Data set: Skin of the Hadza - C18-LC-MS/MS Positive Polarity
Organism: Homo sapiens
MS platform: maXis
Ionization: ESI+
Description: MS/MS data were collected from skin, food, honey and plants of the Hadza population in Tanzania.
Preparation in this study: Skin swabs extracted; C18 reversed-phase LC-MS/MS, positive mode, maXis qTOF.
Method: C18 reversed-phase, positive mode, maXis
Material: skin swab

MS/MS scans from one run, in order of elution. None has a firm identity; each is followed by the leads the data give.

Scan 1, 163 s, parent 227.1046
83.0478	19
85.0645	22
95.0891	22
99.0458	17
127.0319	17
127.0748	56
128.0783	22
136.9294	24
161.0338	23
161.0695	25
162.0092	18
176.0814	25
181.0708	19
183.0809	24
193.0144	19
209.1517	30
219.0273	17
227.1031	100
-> Fragments with one fitting formula: 99.0458 C5H7O2+. Formula: undetermined. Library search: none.

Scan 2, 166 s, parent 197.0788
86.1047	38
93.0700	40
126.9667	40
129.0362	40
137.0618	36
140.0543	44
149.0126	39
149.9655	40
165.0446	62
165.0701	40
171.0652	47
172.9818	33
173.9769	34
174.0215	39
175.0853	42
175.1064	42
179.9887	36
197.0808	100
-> Best ion formula, uncertain: C8H14NaO4+. This ion alone may not settle the call. Some main peaks are unassigned, so the spectrum may be mixed.

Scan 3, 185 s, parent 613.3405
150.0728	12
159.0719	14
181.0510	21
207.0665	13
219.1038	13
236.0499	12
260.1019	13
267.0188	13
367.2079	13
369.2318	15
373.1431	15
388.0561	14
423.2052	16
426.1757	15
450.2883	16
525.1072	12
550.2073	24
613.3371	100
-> Best ion formula, uncertain: C26H54NaO14+. This ion alone may not settle the call.
